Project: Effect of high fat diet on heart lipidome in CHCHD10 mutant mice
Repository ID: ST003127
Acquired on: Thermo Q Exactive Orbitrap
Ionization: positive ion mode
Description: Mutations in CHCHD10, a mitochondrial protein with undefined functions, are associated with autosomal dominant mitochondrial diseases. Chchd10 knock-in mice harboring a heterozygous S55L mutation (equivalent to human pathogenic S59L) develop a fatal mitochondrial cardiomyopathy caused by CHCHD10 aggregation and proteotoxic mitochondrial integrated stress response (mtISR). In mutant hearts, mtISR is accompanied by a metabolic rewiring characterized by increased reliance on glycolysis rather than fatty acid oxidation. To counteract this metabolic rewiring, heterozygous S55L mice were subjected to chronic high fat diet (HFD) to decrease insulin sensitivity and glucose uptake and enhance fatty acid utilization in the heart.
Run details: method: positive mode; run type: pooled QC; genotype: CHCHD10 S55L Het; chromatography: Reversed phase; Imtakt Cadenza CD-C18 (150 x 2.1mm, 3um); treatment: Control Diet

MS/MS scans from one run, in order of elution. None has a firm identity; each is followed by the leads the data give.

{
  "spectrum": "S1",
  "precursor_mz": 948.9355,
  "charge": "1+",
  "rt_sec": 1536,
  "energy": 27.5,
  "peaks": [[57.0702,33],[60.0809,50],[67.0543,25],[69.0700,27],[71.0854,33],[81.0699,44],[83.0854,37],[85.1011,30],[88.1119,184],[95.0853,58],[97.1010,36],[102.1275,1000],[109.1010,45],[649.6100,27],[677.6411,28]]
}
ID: Small ions: 102.1275 C6H16N+, 95.0853 C7H11+, 88.1119 C5H14N+. Formula: undetermined. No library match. The spectrum may be mixed.

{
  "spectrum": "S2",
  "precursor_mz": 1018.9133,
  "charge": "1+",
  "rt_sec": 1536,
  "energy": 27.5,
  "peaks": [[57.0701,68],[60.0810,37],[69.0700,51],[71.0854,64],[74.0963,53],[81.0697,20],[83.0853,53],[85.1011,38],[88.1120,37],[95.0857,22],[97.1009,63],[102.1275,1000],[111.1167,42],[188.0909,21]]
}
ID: Small ions: 102.1275 C6H16N+, 97.1009 C7H13+, 83.0853 C6H11+, 74.0963 C4H12N+, 71.0854 C5H11+, 69.0700 C5H9+, 57.0701 C4H9+. Formula: undetermined. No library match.

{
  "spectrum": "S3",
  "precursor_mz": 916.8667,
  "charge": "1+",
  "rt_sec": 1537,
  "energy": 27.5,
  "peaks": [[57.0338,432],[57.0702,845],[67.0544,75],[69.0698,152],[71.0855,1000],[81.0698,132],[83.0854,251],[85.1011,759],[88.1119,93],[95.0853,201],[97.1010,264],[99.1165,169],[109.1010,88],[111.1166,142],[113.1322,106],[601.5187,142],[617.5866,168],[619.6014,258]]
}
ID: Tentative composition C59H114NO5+.
Peaks: 619.6014 = C41H79O3+; 617.5866 = C41H77O3+; 113.1322 = C8H17+; 111.1166 = C8H15+; 109.1010 = C8H13+; 99.1165 = C7H15+; 97.1010 = C7H13+; 95.0853 = C7H11+; 85.1011 = C6H13+; 83.0854 = C6H11+; 81.0698 = C6H9+; 71.0855 = C5H11+; 69.0698 = C5H9+; 67.0544 = C5H7+; 57.0702 = C4H9+; 57.0338 = C3H5O+

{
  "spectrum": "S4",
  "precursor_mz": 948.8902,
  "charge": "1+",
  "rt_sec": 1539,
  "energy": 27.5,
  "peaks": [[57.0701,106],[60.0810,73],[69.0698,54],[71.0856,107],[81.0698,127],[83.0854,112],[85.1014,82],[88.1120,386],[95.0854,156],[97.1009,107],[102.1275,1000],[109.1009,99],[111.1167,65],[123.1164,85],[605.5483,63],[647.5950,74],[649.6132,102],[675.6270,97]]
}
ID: Tentative composition C60H118NO6+.
Peaks: 675.6270 = C44H83O4+; 649.6132 = C42H81O4+; 647.5950 = C42H79O4+; 605.5483 = C39H73O4+; 123.1164 = C9H15+; 111.1167 = C8H15+; 109.1009 = C8H13+; 97.1009 = C7H13+; 95.0854 = C7H11+; 85.1014 = C6H13+; 83.0854 = C6H11+; 81.0698 = C6H9+; 71.0856 = C5H11+; 69.0698 = C5H9+; 57.0701 = C4H9+

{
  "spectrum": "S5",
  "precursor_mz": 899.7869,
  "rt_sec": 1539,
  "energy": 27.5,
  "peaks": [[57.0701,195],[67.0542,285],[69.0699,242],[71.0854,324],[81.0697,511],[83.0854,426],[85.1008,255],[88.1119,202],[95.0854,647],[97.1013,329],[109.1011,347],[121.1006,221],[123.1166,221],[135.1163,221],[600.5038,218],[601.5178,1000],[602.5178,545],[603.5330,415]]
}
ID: Ion formula C57H104NO6+; adduct and structure open. The selected precursor is its M+1 isotope peak.

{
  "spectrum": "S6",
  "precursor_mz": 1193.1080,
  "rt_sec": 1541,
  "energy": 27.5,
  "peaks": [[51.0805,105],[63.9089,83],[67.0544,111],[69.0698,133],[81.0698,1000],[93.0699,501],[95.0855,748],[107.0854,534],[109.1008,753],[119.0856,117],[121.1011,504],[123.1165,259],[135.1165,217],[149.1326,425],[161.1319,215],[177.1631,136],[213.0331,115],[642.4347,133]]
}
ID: Small ions: 161.1319 C12H17+, 149.1326 C11H17+, 135.1165 C10H15+, 123.1165 C9H15+, 121.1011 C9H13+, 119.0856 C9H11+, 109.1008 C8H13+, 107.0854 C8H11+, 95.0855 C7H11+, 93.0699 C7H9+, 81.0698 C6H9+, 69.0698 C5H9+, 67.0544 C5H7+. Formula: undetermined. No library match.

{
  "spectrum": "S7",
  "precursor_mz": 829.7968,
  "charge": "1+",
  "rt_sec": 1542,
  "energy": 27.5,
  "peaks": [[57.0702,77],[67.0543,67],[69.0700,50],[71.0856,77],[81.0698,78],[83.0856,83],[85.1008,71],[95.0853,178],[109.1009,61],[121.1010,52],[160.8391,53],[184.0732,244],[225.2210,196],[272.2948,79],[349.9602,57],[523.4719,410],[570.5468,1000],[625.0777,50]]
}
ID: Small ions: 121.1010 C9H13+, 109.1009 C8H13+, 95.0853 C7H11+, 85.1008 C6H13+, 83.0856 C6H11+, 81.0698 C6H9+, 71.0856 C5H11+, 69.0700 C5H9+, 67.0543 C5H7+, 57.0702 C4H9+. Formula: undetermined. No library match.

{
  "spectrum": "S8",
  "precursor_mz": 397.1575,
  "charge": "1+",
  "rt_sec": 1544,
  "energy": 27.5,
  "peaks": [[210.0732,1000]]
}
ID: Ion formula C16H26N2NaO8+; adduct and structure open.
Peaks: 210.0732 = C8H13NNaO4+

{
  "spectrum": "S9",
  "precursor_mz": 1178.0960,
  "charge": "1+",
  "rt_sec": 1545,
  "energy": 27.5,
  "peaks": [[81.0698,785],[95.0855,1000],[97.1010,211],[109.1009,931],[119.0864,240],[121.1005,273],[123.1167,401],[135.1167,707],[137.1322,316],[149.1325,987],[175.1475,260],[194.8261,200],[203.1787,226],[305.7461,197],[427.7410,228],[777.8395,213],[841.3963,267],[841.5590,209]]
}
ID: Ion C85H141O+, likely [M+H]+ of C85H140O; structure open.
Peaks: 203.1787 = C15H23+; 175.1475 = C13H19+; 149.1325 = C11H17+; 137.1322 = C10H17+; 135.1167 = C10H15+; 123.1167 = C9H15+; 121.1005 = C9H13+; 109.1009 = C8H13+; 97.1010 = C7H13+; 95.0855 = C7H11+; 81.0698 = C6H9+
Candidates for C85H140O [M+H]+, with the chance of each: 49% Dolichol-17, CC(C)=CCCC(C)=CCCC(C)=CCCC(C)=CCCC(C)=CCCC(C)=CCCC(C)=CCCC(C)=CCCC(C)=CCCC(C)=CCCC(C)=CCCC(C)=CCCC(C)=CCCC(C)=CCCC(C)=CCCC(C)=CCCC(C)CCO; 51% something else

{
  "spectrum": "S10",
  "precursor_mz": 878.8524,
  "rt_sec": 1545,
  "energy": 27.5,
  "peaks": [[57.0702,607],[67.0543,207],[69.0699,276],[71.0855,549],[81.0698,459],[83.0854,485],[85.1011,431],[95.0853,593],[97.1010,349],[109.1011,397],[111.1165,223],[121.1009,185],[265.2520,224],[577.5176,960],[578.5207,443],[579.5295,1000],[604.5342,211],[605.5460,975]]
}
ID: Small ions: 121.1009 C9H13+, 111.1165 C8H15+, 109.1011 C8H13+, 97.1010 C7H13+, 95.0853 C7H11+, 85.1011 C6H13+, 83.0854 C6H11+, 81.0698 C6H9+, 71.0855 C5H11+, 69.0699 C5H9+, 67.0543 C5H7+, 57.0702 C4H9+. Formula: undetermined. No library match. The spectrum may be mixed.

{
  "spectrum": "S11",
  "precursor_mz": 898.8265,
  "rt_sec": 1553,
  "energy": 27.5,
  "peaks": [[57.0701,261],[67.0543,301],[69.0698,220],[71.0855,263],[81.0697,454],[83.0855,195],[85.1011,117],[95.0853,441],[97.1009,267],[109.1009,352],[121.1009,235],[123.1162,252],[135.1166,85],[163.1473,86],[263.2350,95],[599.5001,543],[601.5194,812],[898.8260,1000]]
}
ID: Small ions: 163.1473 C12H19+, 135.1166 C10H15+, 123.1162 C9H15+, 121.1009 C9H13+, 109.1009 C8H13+, 97.1009 C7H13+, 95.0853 C7H11+, 85.1011 C6H13+, 83.0855 C6H11+, 81.0697 C6H9+, 71.0855 C5H11+, 69.0698 C5H9+, 67.0543 C5H7+, 57.0701 C4H9+. Formula: undetermined. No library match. The spectrum may be mixed.

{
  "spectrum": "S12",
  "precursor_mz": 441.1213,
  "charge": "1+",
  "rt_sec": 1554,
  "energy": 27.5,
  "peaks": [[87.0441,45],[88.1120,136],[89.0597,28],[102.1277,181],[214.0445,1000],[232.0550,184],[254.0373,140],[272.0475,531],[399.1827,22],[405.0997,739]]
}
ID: Neutral losses: 2 H2O to 405.0997. Small ions: 102.1277 C6H16N+, 88.1120 C5H14N+. Formula: undetermined. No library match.

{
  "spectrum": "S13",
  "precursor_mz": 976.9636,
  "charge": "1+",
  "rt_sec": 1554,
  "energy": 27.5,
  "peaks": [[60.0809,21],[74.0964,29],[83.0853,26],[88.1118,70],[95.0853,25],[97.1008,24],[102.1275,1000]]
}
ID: Small ions: 102.1275 C6H16N+, 88.1118 C5H14N+. Formula: undetermined. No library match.

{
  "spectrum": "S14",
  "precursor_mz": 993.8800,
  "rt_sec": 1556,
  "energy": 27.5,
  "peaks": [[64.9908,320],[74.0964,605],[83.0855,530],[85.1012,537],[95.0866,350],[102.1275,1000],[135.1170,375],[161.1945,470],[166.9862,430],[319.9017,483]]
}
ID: Ion formula C63H118NaO6+; adduct and structure open. This ion alone may not settle the call. Some main peaks are unassigned, so the spectrum may be mixed.

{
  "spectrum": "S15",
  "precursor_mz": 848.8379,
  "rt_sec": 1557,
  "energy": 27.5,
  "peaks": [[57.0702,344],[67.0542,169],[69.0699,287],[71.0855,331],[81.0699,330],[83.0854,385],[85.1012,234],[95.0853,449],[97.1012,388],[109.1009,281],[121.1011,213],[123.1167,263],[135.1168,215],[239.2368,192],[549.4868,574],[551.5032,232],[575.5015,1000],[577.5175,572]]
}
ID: Small ions: 135.1168 C10H15+, 123.1167 C9H15+, 121.1011 C9H13+, 109.1009 C8H13+, 97.1012 C7H13+, 95.0853 C7H11+, 85.1012 C6H13+, 83.0854 C6H11+, 81.0699 C6H9+, 71.0855 C5H11+, 69.0699 C5H9+, 67.0542 C5H7+, 57.0702 C4H9+. Formula: undetermined. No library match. The spectrum may be mixed.
